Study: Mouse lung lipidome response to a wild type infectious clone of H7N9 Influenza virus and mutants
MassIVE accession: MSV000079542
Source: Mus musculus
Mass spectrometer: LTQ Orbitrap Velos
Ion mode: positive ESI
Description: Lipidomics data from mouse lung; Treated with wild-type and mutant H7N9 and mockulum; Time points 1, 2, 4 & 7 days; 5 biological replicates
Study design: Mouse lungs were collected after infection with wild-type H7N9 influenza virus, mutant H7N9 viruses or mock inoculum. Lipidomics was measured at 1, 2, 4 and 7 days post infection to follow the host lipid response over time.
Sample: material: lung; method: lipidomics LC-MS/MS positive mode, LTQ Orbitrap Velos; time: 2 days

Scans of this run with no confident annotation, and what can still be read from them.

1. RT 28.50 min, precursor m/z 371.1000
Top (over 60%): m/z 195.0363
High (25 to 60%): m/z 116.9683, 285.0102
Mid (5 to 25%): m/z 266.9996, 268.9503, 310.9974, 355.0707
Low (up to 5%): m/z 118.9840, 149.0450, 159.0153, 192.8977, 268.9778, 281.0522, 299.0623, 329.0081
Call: Reads as siloxane background ion. Confidence 0.95.

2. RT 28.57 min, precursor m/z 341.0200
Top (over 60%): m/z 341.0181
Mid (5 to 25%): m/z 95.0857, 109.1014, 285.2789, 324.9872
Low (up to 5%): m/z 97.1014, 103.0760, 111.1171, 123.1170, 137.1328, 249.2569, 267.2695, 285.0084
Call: Low-mass fragments fit 137.1328 C10H17+, 123.1170 C9H15+, 111.1171 C8H15+, 109.1014 C8H13+, 97.1014 C7H13+, 95.0857 C7H11+. Formula: undetermined. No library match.

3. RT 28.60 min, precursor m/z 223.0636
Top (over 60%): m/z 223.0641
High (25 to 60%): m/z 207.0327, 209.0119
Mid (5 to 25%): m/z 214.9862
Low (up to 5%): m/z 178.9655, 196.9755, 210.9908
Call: Reads as siloxane background ion. Confidence 0.95.

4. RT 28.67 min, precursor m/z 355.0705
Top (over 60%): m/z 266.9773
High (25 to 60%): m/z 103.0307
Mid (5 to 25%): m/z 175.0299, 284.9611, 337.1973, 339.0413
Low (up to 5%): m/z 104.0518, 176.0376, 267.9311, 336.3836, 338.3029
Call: Reads as siloxane background ion. A better scan would help confirm this. Confidence 0.93.

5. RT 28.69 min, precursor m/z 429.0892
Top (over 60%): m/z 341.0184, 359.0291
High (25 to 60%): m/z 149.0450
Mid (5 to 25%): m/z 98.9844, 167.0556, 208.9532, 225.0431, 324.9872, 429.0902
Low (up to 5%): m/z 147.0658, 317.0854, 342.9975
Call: Reads as siloxane background ion. Confidence 0.95.

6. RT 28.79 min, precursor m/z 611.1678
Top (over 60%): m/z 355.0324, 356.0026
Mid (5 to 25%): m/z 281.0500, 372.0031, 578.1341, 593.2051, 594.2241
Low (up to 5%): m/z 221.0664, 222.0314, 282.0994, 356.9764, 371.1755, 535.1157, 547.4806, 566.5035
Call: Reads as siloxane background ion. A better scan would help confirm this. Confidence 0.93.

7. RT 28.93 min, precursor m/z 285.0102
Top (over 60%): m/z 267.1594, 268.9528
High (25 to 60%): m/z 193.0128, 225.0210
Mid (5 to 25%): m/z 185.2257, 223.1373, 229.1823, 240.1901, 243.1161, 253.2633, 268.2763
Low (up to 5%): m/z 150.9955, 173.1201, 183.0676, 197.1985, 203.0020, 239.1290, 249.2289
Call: Reads as inorganic or metal-containing ion. A better scan would help confirm this. Confidence 0.78.

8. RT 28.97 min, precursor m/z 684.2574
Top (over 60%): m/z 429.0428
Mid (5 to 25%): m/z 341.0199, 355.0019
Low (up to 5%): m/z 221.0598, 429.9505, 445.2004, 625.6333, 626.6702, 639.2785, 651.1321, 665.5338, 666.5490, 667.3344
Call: Reads as siloxane background ion. A better scan would help confirm this. Confidence 0.93.

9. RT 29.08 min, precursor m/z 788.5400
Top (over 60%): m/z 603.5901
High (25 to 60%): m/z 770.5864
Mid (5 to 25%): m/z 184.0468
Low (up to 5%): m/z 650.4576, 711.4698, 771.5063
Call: Tentative composition C42H79NO10P+. A better scan would help confirm this. Confidence 0.70.

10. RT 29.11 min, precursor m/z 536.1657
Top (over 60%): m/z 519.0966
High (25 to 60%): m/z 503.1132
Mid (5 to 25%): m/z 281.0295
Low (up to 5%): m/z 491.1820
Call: Reads as siloxane background ion. A better scan would help confirm this. Confidence 0.93.

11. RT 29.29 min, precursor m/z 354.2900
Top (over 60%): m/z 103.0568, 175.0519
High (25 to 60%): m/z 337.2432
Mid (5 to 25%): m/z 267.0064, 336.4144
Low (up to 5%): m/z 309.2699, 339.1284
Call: Reads as siloxane background ion. A better scan would help confirm this. Confidence 0.93.

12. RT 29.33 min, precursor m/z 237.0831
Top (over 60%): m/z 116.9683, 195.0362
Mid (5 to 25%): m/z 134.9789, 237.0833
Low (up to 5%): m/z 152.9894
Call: Likely calcium adduct ion: CaC8H21O3S+. Confidence 0.93.

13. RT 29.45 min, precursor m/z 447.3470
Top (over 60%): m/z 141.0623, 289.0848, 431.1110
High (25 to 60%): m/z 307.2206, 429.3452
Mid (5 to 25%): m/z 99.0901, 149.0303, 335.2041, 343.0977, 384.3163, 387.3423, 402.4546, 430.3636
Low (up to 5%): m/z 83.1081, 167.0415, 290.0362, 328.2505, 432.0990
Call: Composition C28H47O4+; not identified further. A better scan would help confirm this. Some main peaks are unassigned, so the spectrum may be mixed.

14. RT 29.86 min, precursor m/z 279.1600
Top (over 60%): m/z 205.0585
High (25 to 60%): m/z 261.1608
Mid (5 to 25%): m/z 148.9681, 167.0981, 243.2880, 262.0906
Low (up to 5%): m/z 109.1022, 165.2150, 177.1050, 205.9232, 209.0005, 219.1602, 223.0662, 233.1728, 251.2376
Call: Tentative composition C16H23O4+. A better scan would help confirm this. Some main peaks are unassigned, so the spectrum may be mixed.

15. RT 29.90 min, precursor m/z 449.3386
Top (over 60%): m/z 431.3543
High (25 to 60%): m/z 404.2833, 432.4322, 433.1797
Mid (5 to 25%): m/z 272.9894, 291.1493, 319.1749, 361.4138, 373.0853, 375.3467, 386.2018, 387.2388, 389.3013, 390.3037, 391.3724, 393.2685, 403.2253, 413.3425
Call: Tentative composition C26H45N2O4+. A better scan would help confirm this. Some main peaks are unassigned, so the spectrum may be mixed.

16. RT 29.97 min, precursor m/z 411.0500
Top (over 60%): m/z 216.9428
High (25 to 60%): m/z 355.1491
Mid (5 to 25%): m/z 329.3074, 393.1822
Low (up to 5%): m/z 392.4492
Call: Reads as inorganic or metal-containing ion. A better scan would help confirm this. Confidence 0.61.

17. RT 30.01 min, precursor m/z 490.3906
Top (over 60%): m/z 391.2710 [C23H37NO4+•]
Mid (5 to 25%): m/z 402.0664, 409.2864, 427.3728, 445.4297, 472.3437, 473.2240
Low (up to 5%): m/z 100.0930, 137.1649, 184.9476, 206.0315, 215.0255, 390.0550, 401.1379, 426.6571, 430.4129, 431.5150, 432.4151
Call: Tentative composition C30H52NO4+. A better scan would help confirm this. Confidence 0.78.
Candidates for C30H48O4 [M+NH4]+, with the chance of each: Hederagenin, CC1(C)CCC2(C(=O)O)CCC3(C)C(=CCC4C5(C)CCC(O)C(C)(CO)C5CCC43C)C2C1: 8%; Maslinic acid, CC1(C)CCC2(C(=O)O)CCC3(C)C(=CCC4C5(C)CC(O)C(O)C(C)(C)C5CCC43C)C2C1: 3%; other: 89%

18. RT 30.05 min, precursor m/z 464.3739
Top (over 60%): m/z 419.3174 [C26H43O4+], 447.2192
Mid (5 to 25%): m/z 113.0761, 115.0890, 157.0402, 334.2300, 383.1799, 401.3610, 404.4635, 405.2952, 418.5110, 445.3099
Low (up to 5%): m/z 139.0103, 365.3804, 386.1007, 390.3035, 400.6690, 448.1866
Call: Composition C28H50NO4+; not identified further. A better scan would help confirm this. Confidence 0.92.

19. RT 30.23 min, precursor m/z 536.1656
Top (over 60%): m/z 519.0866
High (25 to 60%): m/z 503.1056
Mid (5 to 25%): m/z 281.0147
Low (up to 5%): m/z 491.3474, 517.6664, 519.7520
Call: Reads as siloxane background ion. A better scan would help confirm this. Confidence 0.93.

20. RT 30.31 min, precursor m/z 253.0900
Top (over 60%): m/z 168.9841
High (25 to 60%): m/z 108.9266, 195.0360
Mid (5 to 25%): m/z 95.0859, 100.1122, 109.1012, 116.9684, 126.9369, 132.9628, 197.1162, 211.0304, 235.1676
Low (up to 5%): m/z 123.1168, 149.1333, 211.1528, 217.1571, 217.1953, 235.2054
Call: Low-mass fragments fit 109.1012 C8H13+, 95.0859 C7H11+. Formula: undetermined. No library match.

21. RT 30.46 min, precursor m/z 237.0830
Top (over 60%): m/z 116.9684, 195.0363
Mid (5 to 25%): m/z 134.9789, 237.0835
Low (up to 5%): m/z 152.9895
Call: Likely calcium adduct ion: CaC8H21O3S+. Confidence 0.93.

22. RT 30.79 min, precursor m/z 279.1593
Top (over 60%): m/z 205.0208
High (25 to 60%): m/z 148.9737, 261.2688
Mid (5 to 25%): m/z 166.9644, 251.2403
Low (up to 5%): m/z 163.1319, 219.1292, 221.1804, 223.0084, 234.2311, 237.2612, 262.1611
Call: Composition C16H23O4+; not identified further. A better scan would help confirm this. Some main peaks are unassigned, so the spectrum may be mixed.

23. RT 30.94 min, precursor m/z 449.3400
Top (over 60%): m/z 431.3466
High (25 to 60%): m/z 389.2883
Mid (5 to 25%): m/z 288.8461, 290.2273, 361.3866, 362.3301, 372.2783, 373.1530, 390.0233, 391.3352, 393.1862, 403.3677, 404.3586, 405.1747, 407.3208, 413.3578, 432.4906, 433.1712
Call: Tentative composition C26H45N2O4+. A better scan would help confirm this. Some main peaks are unassigned, so the spectrum may be mixed.

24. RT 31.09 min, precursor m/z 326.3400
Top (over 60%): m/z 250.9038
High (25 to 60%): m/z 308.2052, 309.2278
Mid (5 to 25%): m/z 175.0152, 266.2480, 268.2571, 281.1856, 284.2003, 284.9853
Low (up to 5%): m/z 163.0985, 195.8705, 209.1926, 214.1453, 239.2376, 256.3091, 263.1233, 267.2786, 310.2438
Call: Tentative composition C21H44NO+. A better scan would help confirm this. Some main peaks are unassigned, so the spectrum may be mixed.

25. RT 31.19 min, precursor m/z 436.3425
Top (over 60%): m/z 100.1123, 149.0234 [C8H5O3+]
High (25 to 60%): m/z 98.9845
Mid (5 to 25%): m/z 167.0336 [C8H7O4+], 286.8491, 333.8095, 395.2375
Low (up to 5%): m/z 104.0858, 274.1542
Call: Tentative composition C26H46NO4+. This ion alone may not settle the call. Confidence 0.87.
